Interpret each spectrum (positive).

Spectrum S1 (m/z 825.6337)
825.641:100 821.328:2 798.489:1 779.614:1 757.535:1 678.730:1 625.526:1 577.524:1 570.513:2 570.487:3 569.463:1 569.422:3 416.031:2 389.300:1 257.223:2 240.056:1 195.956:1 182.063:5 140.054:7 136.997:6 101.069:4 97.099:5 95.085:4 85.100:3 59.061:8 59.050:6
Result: By mass alone: 85.100 C6H13+, 59.061 C2H7N2+, 59.050 C3H7O+. Elutes at 3.9 min.

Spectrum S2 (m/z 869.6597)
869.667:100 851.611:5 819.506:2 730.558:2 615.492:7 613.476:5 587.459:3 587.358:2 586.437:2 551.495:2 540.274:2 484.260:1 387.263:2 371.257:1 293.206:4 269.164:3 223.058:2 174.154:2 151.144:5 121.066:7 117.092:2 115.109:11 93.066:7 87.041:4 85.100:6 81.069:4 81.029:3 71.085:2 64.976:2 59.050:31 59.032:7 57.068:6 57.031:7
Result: By mass alone: 85.100 C6H13+, 71.085 C5H11+, 59.050 C3H7O+, 57.068 C4H9+. Elutes at 3.9 min.

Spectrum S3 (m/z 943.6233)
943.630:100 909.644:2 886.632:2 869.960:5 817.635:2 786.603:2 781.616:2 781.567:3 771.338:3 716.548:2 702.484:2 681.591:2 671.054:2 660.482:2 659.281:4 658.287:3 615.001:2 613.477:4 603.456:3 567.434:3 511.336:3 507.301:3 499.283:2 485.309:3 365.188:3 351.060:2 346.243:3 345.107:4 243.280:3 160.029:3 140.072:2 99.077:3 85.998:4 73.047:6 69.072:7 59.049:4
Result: Neutral losses: C6H10O5 to 781.567. By mass alone: 59.049 C3H7O+. Elutes at 3.6 min.

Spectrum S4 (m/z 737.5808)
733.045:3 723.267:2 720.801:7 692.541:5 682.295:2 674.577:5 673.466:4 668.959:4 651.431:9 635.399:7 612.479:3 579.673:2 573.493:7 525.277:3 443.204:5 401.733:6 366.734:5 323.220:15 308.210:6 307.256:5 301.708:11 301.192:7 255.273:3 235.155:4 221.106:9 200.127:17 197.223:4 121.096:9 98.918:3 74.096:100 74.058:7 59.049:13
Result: By mass alone: 74.096 C4H12N+, 59.049 C3H7O+. Elutes at 4.0 min.

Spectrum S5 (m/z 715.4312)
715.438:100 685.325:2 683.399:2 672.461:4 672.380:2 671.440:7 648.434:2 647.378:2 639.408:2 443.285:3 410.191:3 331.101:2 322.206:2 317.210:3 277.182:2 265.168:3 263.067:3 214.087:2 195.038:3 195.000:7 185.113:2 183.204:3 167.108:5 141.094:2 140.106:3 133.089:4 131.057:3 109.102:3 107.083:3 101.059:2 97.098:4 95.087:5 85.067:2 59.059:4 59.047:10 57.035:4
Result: Neutral losses: CO2 to 671.440. By mass alone: 109.102 C8H13+, 95.087 C7H11+, 59.059 C2H7N2+, 59.047 C3H7O+, 57.035 C3H5O+. Elutes at 3.0 min.

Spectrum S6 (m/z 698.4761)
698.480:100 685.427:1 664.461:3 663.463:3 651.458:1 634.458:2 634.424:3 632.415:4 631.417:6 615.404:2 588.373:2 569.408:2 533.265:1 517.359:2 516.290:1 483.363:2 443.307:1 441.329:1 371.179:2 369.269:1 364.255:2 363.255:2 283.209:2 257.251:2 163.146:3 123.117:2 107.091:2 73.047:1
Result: Neutral losses: CH2O2 + H2O to 634.458. By mass alone: 123.117 C9H15+. Elutes at 3.2 min.

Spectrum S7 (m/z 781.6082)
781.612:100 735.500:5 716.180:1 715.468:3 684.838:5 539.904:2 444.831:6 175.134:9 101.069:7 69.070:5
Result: By mass alone: 101.069 C4H9N2O+, 69.070 C5H9+. Elutes at 3.9 min.

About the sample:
Organism: Antarctic bacteria
MS platform: Agilent QTOF
Sample metadata: treatment: untreated control; medium: GYA
Dataset: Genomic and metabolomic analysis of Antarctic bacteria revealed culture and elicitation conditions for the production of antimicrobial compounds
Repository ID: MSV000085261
